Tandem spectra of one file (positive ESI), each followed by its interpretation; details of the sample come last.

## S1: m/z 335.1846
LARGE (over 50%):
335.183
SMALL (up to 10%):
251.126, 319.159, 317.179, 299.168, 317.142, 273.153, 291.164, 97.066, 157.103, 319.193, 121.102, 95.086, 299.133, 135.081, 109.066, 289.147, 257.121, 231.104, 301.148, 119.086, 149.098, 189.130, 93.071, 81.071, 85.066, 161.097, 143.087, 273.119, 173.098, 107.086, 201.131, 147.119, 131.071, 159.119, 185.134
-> Fragments with one fitting formula: 131.071 C6H11O3+, 121.102 C9H13+, 109.066 C7H9O+, 97.066 C6H9O+, 95.086 C7H11+, 93.071 C7H9+, 85.066 C5H9O+, 81.071 C6H9+. Eluted at 178 s.

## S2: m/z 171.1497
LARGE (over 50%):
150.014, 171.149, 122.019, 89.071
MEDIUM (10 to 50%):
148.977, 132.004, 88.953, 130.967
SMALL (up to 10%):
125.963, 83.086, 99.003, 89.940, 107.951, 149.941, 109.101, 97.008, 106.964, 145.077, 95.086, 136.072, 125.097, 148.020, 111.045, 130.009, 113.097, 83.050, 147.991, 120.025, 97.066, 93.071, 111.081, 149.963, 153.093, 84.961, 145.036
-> Tentative composition C9H19N2O+. The call may need more than this one scan. Some main peaks are unassigned, so the spectrum may be mixed. Eluted at 180 s.

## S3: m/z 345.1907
LARGE (over 50%):
345.190 [C15H30NaO7+ (precursor)], 273.167 [C12H26NaO5+ (C3H4O2 lost)]
MEDIUM (10 to 50%):
274.175
SMALL (up to 10%):
137.061, 123.082, 81.071 [C6H9+], 151.041, 305.140, 329.142, 95.087 [C7H11+], 159.119, 105.071, 107.087, 329.179, 135.082, 97.066 [C6H9O+], 109.102 [C8H13+], 327.092, 273.140, 121.102, 133.102, 329.106, 299.167, 119.087, 283.137, 125.097, 299.097, 135.118, 295.061, 153.092, 99.045, 83.050, 283.170, 173.135, 86.097, 171.119
-> Likely formula C15H30O7 ([M+Na]+, ion C15H30NaO7+). A better scan would help confirm this. Confidence 0.80. Eluted at 180 s.
Chance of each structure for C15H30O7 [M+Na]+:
  0.35 CCCCOCCOCCOCCOCCOCCC(=O)O
  0.06 CC(O)COC(C)COC(C)COC(C)COCCC(=O)O
  0.59 something else

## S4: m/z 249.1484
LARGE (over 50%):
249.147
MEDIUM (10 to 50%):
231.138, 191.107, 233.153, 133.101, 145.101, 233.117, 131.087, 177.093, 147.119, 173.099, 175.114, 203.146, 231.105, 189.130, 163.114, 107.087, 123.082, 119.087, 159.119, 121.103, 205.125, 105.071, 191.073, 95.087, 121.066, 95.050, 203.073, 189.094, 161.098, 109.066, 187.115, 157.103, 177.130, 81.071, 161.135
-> Composition C15H21O3+; not identified further. Eluted at 180 s.

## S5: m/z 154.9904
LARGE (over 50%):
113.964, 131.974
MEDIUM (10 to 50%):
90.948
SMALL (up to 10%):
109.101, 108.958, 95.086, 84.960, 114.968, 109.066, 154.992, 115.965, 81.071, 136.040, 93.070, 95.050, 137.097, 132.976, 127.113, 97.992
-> Probably not a sample metabolite as such: iron adduct ion, FeC4H7N2O+. Confidence 0.92. Eluted at 181 s.

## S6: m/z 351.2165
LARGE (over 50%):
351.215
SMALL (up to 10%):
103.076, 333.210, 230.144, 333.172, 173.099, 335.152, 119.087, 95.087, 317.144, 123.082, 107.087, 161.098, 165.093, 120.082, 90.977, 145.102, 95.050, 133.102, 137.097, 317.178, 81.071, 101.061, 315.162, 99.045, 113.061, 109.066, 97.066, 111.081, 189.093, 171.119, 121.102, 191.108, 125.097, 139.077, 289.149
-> Fragments with one fitting formula: 145.102 C11H13+, 133.102 C10H13+, 111.081 C7H11O+, 109.066 C7H9O+, 103.076 C5H11O2+, 99.045 C5H7O2+, 97.066 C6H9O+, 95.050 C6H7O+, 81.071 C6H9+. Eluted at 181 s.

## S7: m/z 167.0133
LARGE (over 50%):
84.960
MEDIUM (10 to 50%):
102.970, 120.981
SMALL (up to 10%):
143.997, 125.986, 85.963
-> Likely inorganic or metal-containing ion. Confidence 0.80. Eluted at 182 s.

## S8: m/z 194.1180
LARGE (over 50%):
194.118 [C11H16NO2+ (precursor)], 135.044 [C8H7O2+ (C3H9N lost)]
MEDIUM (10 to 50%):
113.964, 178.050, 150.055 [C8H8NO2+ (C3H8 lost)]
SMALL (up to 10%):
131.974, 135.117 [C10H15+ (CHNO2 lost)], 136.048, 93.070 [C7H9+], 107.049 [C7H7O+ (C4H9NO lost)], 107.086 [C8H11+ (C3H5NO2 lost)], 177.128, 149.962, 95.086, 135.080, 121.101, 137.096, 172.978, 81.070, 89.060, 149.133, 133.101, 109.959, 149.097, 105.070, 121.065, 137.060, 95.049, 140.070, 119.086, 91.054, 109.101, 131.951, 122.060, 159.117, 177.054
-> Likely formula C11H15NO2 ([M+H]+, ion C11H16NO2+). Confidence 0.72. Eluted at 182 s.

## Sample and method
Organism or sample type: Zea mays with Bacillus subtilis
Instrument: Q-Exactive
Preparation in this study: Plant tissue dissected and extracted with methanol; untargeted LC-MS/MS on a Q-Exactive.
Material: corn plant tissue
Treatment: Bacillus subtilis inoculation
Extract: methanol
Data set: Corn-Bacillus Interaction V
